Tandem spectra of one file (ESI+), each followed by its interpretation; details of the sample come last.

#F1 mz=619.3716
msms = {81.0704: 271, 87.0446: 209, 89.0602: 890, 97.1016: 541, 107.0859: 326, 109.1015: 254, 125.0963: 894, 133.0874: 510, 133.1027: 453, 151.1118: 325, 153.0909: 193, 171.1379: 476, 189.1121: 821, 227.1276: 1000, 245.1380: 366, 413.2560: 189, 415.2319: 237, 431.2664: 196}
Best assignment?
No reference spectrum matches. Formula: undetermined. Fragments with one fitting formula: 151.1118 C10H15O+, 125.0963 C8H13O+, 109.1015 C8H13+, 107.0859 C8H11+, 97.1016 C7H13+, 89.0602 C4H9O2+, 87.0446 C4H7O2+, 81.0704 C6H9+. Observed at 278 s.

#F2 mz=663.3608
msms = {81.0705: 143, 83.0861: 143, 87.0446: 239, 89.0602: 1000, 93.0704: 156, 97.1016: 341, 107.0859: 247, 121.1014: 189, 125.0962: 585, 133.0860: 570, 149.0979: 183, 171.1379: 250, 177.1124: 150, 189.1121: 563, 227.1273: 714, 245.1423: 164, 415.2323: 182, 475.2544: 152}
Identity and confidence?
Best ion formula, uncertain: C32H55O14+. This scan alone may not settle the call. Estimated probability 0.79. Observed at 271 s.
Peak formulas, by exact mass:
475.2544 C23H39O10+
415.2323 C21H35O8+
227.1273 C12H19O4+
189.1121 C9H17O4+
177.1124 C8H17O4+
171.1379 C10H19O2+
133.0860 C6H13O3+
125.0962 C8H13O+
121.1014 C9H13+
107.0859 C8H11+
97.1016 C7H13+
93.0704 C7H9+
89.0602 C4H9O2+
87.0446 C4H7O2+
83.0861 C6H11+
81.0705 C6H9+

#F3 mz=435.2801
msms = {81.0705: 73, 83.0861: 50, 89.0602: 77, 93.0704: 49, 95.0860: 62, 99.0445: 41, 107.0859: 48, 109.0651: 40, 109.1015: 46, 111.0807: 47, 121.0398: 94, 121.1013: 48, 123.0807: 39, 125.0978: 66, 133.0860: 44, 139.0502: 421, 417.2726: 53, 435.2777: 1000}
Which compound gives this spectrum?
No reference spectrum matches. Formula: undetermined. Fragments with one fitting formula: 139.0502 C6H7N2O2+, 133.0860 C6H13O3+, 123.0807 C8H11O+, 121.1013 C9H13+, 111.0807 C7H11O+, 109.1015 C8H13+, 109.0651 C7H9O+, 107.0859 C8H11+, 99.0445 C5H7O2+, 95.0860 C7H11+, 93.0704 C7H9+, 89.0602 C4H9O2+, 83.0861 C6H11+, 81.0705 C6H9+. Observed at 274 s.

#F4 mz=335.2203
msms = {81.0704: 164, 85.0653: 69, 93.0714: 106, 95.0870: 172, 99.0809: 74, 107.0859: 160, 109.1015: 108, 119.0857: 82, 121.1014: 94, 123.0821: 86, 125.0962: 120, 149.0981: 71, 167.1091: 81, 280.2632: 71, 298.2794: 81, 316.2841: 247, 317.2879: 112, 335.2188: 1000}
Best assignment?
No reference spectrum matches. Formula: undetermined. Fragments with one fitting formula: 125.0962 C8H13O+, 121.1014 C9H13+, 119.0857 C9H11+, 109.1015 C8H13+, 107.0859 C8H11+, 99.0809 C6H11O+, 85.0653 C5H9O+, 81.0704 C6H9+. Observed at 271 s.

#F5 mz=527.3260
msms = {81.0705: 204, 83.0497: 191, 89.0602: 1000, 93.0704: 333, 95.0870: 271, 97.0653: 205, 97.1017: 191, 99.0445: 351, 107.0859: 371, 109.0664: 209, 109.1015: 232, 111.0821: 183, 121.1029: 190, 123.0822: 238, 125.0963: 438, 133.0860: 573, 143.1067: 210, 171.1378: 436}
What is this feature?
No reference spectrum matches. Formula: undetermined. Fragments with one fitting formula: 143.1067 C8H15O2+, 133.0860 C6H13O3+, 125.0963 C8H13O+, 109.1015 C8H13+, 107.0859 C8H11+, 99.0445 C5H7O2+, 97.1017 C7H13+, 97.0653 C6H9O+, 93.0704 C7H9+, 89.0602 C4H9O2+, 83.0497 C5H7O+, 81.0705 C6H9+. Observed at 270 s.

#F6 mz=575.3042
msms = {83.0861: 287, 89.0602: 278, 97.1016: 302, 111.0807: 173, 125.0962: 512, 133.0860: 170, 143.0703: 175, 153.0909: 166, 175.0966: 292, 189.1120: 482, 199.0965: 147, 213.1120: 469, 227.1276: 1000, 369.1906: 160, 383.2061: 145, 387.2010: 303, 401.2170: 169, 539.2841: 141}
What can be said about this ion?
Best ion formula, uncertain: C28H47O12+. Observed at 276 s.
Peak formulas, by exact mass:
539.2841 C28H43O10+ (2 H2O lost)
401.2170 C20H33O8+
387.2010 C19H31O8+
383.2061 C20H31O7+
369.1906 C19H29O7+
227.1276 C12H19O4+
213.1120 C11H17O4+
199.0965 C10H15O4+
189.1120 C9H17O4+
175.0966 C8H15O4+
153.0909 C9H13O2+
143.0703 C7H11O3+
133.0860 C6H13O3+
125.0962 C8H13O+
111.0807 C7H11O+
97.1016 C7H13+
89.0602 C4H9O2+
83.0861 C6H11+

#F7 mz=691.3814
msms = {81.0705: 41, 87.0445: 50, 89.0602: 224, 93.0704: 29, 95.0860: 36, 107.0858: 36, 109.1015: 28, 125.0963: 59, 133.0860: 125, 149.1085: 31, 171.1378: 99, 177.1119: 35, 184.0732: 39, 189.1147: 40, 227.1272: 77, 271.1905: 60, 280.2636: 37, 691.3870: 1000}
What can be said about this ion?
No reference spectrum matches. Formula: undetermined. Fragments with one fitting formula: 133.0860 C6H13O3+, 125.0963 C8H13O+, 109.1015 C8H13+, 107.0858 C8H11+, 95.0860 C7H11+, 93.0704 C7H9+, 89.0602 C4H9O2+, 87.0445 C4H7O2+, 81.0705 C6H9+. Observed at 274 s.

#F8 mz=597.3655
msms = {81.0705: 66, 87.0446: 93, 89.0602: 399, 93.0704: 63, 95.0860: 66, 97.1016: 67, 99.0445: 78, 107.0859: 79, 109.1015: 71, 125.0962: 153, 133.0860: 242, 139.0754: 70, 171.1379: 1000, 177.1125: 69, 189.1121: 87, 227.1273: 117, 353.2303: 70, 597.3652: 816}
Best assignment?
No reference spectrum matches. Tentative formulas, best first: C32H53O10+, score 0.48. Fragments with one fitting formula: 133.0860 C6H13O3+, 125.0962 C8H13O+, 109.1015 C8H13+, 107.0859 C8H11+, 99.0445 C5H7O2+, 97.1016 C7H13+, 95.0860 C7H11+, 93.0704 C7H9+, 89.0602 C4H9O2+, 87.0446 C4H7O2+, 81.0705 C6H9+. Observed at 272 s.

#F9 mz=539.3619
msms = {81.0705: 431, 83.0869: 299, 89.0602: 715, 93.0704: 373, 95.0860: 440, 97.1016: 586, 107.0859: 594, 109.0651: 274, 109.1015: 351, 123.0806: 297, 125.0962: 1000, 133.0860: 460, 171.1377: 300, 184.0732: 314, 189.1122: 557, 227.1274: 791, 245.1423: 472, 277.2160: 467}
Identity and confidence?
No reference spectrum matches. Formula: undetermined. Fragments with one fitting formula: 133.0860 C6H13O3+, 125.0962 C8H13O+, 123.0806 C8H11O+, 109.1015 C8H13+, 109.0651 C7H9O+, 107.0859 C8H11+, 97.1016 C7H13+, 95.0860 C7H11+, 93.0704 C7H9+, 89.0602 C4H9O2+, 81.0705 C6H9+. Observed at 270 s.

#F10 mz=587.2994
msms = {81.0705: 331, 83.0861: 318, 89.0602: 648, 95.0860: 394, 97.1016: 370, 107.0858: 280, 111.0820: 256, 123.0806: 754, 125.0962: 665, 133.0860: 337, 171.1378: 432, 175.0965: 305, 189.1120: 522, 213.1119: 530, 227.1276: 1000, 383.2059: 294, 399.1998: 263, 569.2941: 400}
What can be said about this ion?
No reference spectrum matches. Tentative formulas, best first: C29H48O10P+, score 0.25. Fragments with one fitting formula: 133.0860 C6H13O3+, 125.0962 C8H13O+, 123.0806 C8H11O+, 107.0858 C8H11+, 97.1016 C7H13+, 95.0860 C7H11+, 89.0602 C4H9O2+, 83.0861 C6H11+, 81.0705 C6H9+. Observed at 278 s.

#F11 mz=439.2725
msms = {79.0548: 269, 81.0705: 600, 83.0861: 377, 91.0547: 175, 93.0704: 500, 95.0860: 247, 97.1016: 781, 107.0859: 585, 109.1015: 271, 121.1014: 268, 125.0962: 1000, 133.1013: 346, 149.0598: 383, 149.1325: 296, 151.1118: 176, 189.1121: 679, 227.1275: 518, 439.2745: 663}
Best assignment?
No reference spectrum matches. Tentative formulas, best first: C21H43O7S+, score 0.79. The first would be C21H42O7S as [M+H]+. If C21H43O7S+: assigned ions: 227.1275 C12H19O4+, 189.1121 C9H17O4+, 151.1118 C10H15O+, 149.1325 C11H17+, 149.0598 C9H9O2+, 133.1013 C10H13+, 125.0962 C8H13O+, 121.1014 C9H13+, 109.1015 C8H13+, 107.0859 C8H11+, 97.1016 C7H13+, 95.0860 C7H11+, 93.0704 C7H9+, 91.0547 C7H7+, 83.0861 C6H11+, 81.0705 C6H9+, 79.0548 C6H7+. Observed at 268 s.

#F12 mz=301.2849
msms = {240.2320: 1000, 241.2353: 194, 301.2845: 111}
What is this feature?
Likely lauramidopropyl dimethylamine oxide, CCCCCCCCCCCC(=O)NCCC[N+](C)(C)[O-] or a close isomer (C17H36N2O2, [M+H]+). Likely class: Fatty Acyls. Estimated probability 0.75. Observed at 273 s.
Possible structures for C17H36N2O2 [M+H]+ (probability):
lauramidopropyl dimethylamine oxide, CCCCCCCCCCCC(=O)NCCC[N+](C)(C)[O-] 75%
not listed 25%
Peak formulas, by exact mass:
301.2845 C17H37N2O2+ (precursor)
240.2320 C15H30NO+ (C2H7NO lost)

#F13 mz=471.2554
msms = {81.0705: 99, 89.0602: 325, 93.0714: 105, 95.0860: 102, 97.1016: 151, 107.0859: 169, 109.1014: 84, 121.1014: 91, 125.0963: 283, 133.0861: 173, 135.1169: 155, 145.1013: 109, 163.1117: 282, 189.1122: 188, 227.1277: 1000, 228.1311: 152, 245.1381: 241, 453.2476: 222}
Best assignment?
Likely formula C24H38O9 ([M+H]+, ion C24H39O9+). Estimated probability 0.82. Observed at 268 s.
Peak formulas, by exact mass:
453.2476 C24H37O8+ (H2O lost)
245.1381 C12H21O5+
227.1277 C12H19O4+
189.1122 C9H17O4+
163.1117 C11H15O+
145.1013 C11H13+
135.1169 C10H15+
133.0861 C6H13O3+
125.0963 C8H13O+
121.1014 C9H13+
109.1014 C8H13+
107.0859 C8H11+
97.1016 C7H13+
95.0860 C7H11+
89.0602 C4H9O2+
81.0705 C6H9+

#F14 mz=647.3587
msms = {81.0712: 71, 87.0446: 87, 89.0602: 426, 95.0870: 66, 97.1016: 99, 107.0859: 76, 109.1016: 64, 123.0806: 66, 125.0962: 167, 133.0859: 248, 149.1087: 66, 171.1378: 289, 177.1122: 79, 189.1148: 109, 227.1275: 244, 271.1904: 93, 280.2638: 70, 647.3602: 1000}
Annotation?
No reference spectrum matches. Formula: undetermined. Fragments with one fitting formula: 133.0859 C6H13O3+, 125.0962 C8H13O+, 123.0806 C8H11O+, 109.1016 C8H13+, 107.0859 C8H11+, 97.1016 C7H13+, 89.0602 C4H9O2+, 87.0446 C4H7O2+. Observed at 274 s.

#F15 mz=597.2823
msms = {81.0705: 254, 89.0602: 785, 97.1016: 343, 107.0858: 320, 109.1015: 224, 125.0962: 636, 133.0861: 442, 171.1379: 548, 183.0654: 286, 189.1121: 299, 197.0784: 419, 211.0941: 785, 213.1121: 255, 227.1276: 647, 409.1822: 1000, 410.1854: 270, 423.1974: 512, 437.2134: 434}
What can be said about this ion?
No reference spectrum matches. Tentative formulas, best first: C35H42NaO7+, score 0.14. Fragments with one fitting formula: 133.0861 C6H13O3+, 125.0962 C8H13O+, 109.1015 C8H13+, 107.0858 C8H11+, 97.1016 C7H13+, 89.0602 C4H9O2+, 81.0705 C6H9+. Observed at 276 s.

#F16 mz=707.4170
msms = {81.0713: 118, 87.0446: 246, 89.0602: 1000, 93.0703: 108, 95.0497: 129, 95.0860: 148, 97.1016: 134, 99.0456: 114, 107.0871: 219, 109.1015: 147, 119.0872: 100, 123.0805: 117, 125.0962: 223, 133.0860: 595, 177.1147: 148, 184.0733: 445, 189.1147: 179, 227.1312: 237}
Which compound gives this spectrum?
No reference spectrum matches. Formula: undetermined. Fragments with one fitting formula: 133.0860 C6H13O3+, 125.0962 C8H13O+, 123.0805 C8H11O+, 109.1015 C8H13+, 97.1016 C7H13+, 95.0860 C7H11+, 95.0497 C6H7O+, 93.0703 C7H9+, 89.0602 C4H9O2+, 87.0446 C4H7O2+. Observed at 271 s.

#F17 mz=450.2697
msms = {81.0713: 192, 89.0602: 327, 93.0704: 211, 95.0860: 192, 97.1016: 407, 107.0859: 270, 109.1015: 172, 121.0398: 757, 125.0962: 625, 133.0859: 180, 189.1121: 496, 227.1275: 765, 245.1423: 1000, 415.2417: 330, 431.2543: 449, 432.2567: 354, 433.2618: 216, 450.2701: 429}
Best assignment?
Best ion formula, uncertain: C21H40NO9+. Estimated probability 0.77. Observed at 269 s.
Peak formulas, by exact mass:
450.2701 C21H40NO9+ (precursor)
245.1423 C15H19NO2+•
227.1275 C12H19O4+
189.1121 C9H17O4+
133.0859 C6H13O3+
125.0962 C8H13O+
109.1015 C8H13+
107.0859 C8H11+
97.1016 C7H13+
95.0860 C7H11+
93.0704 C7H9+
89.0602 C4H9O2+

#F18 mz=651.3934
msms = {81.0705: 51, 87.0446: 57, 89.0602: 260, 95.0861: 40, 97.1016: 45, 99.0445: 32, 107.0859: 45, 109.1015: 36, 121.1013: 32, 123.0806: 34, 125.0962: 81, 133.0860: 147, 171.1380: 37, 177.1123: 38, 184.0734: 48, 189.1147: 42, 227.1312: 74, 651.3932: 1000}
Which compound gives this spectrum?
[M+Na]+ of C30H60O13; best candidate, uncertain: CCCCCCCC(=O)OCCOCCOCCOCCOCCOCCOCCOCCOCCOCCOCCO. Likely class: Fatty Acyls. This ion alone may not settle the call. Estimated probability 0.65. Observed at 277 s.
Peak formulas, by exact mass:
651.3932 C30H60NaO13+ (precursor)
184.0734 C9H12O4+•
177.1123 C8H17O4+
171.1380 C10H19O2+
133.0860 C6H13O3+
125.0962 C8H13O+
123.0806 C8H11O+
121.1013 C9H13+
109.1015 C8H13+
107.0859 C8H11+
99.0445 C5H7O2+
97.1016 C7H13+
95.0861 C7H11+
89.0602 C4H9O2+
87.0446 C4H7O2+
81.0705 C6H9+

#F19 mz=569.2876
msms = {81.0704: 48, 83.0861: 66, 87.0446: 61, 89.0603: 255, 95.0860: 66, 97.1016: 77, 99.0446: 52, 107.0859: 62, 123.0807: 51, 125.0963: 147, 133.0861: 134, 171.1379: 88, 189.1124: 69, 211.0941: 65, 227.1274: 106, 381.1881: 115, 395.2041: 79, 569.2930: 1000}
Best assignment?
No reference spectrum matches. Formula: undetermined. Fragments with one fitting formula: 133.0861 C6H13O3+, 125.0963 C8H13O+, 123.0807 C8H11O+, 107.0859 C8H11+, 99.0446 C5H7O2+, 97.1016 C7H13+, 95.0860 C7H11+, 89.0603 C4H9O2+, 87.0446 C4H7O2+, 83.0861 C6H11+, 81.0704 C6H9+. Observed at 268 s.

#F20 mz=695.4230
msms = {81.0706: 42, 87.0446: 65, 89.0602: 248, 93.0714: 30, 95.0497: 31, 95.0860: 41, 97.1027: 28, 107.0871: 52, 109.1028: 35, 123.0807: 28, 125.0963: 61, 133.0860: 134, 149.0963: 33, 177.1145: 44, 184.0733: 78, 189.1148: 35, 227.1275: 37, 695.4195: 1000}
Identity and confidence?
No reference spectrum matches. Formula: undetermined. Fragments with one fitting formula: 149.0963 C10H13O+, 133.0860 C6H13O3+, 125.0963 C8H13O+, 123.0807 C8H11O+, 95.0860 C7H11+, 95.0497 C6H7O+, 89.0602 C4H9O2+, 87.0446 C4H7O2+, 81.0706 C6H9+. Observed at 278 s.

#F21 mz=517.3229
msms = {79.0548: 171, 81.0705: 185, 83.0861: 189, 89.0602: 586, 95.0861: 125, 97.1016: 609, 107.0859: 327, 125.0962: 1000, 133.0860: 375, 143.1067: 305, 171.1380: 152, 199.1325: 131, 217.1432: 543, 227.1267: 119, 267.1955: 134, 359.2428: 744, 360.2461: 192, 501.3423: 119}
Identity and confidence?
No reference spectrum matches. Formula: undetermined. Fragments with one fitting formula: 143.1067 C8H15O2+, 133.0860 C6H13O3+, 125.0962 C8H13O+, 107.0859 C8H11+, 97.1016 C7H13+, 95.0861 C7H11+, 89.0602 C4H9O2+, 83.0861 C6H11+, 81.0705 C6H9+, 79.0548 C6H7+. Observed at 274 s.

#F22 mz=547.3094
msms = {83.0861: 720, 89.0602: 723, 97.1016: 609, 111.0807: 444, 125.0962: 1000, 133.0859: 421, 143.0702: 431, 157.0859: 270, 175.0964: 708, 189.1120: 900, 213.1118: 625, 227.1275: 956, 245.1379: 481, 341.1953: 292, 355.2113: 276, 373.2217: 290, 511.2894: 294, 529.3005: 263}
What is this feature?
Best ion formula, uncertain: C27H47O11+. Observed at 267 s.
Peak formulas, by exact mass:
529.3005 C27H45O10+ (H2O lost)
511.2894 C27H43O9+ (2 H2O lost)
373.2217 C19H33O7+
355.2113 C19H31O6+
341.1953 C18H29O6+
245.1379 C12H21O5+
227.1275 C12H19O4+
213.1118 C11H17O4+
189.1120 C9H17O4+
175.0964 C8H15O4+
157.0859 C8H13O3+
143.0702 C7H11O3+
133.0859 C6H13O3+
125.0962 C8H13O+
111.0807 C7H11O+
97.1016 C7H13+
89.0602 C4H9O2+
83.0861 C6H11+

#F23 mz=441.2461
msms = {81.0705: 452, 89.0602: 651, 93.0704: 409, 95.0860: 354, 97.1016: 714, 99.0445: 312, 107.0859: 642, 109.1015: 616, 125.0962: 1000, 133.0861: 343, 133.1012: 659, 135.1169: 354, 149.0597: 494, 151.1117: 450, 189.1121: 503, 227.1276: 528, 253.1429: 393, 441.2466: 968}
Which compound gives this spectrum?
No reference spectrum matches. Tentative formulas, best first: C23H37O8+, score 0.40. Fragments with one fitting formula: 135.1169 C10H15+, 133.1012 C10H13+, 133.0861 C6H13O3+, 125.0962 C8H13O+, 109.1015 C8H13+, 107.0859 C8H11+, 99.0445 C5H7O2+, 97.1016 C7H13+, 95.0860 C7H11+, 93.0704 C7H9+, 89.0602 C4H9O2+, 81.0705 C6H9+. Observed at 267 s.

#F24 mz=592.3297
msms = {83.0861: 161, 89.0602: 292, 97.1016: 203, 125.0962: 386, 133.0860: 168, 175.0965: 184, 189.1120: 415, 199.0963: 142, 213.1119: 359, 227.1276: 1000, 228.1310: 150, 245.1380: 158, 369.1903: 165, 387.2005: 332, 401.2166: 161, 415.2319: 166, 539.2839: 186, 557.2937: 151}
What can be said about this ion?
Best ion formula, uncertain: C28H50NO12+. Observed at 276 s.
Peak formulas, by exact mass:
557.2937 C28H45O11+ (H2O + NH3 lost)
539.2839 C28H43O10+ (2 H2O + NH3 lost)
415.2319 C21H35O8+
401.2166 C20H33O8+
387.2005 C19H31O8+
369.1903 C19H29O7+
245.1380 C12H21O5+
227.1276 C12H19O4+
213.1119 C11H17O4+
199.0963 C10H15O4+
189.1120 C9H17O4+
175.0965 C8H15O4+
133.0860 C6H13O3+
125.0962 C8H13O+
97.1016 C7H13+
89.0602 C4H9O2+
83.0861 C6H11+

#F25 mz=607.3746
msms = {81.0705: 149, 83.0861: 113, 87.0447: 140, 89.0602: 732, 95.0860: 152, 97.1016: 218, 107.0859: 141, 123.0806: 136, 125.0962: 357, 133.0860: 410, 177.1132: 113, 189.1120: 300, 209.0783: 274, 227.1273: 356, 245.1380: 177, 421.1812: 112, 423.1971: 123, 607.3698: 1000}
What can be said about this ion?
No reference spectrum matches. Formula: undetermined. Fragments with one fitting formula: 133.0860 C6H13O3+, 125.0962 C8H13O+, 123.0806 C8H11O+, 107.0859 C8H11+, 97.1016 C7H13+, 95.0860 C7H11+, 89.0602 C4H9O2+, 87.0447 C4H7O2+, 83.0861 C6H11+, 81.0705 C6H9+. Observed at 278 s.

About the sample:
Listed for the study as a whole: Homo sapiens, environmental samples
Mass spectrometer: Orbitrap (Q-Exactive)
Preparation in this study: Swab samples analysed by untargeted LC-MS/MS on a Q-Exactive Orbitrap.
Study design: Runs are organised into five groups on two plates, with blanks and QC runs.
Material: swab
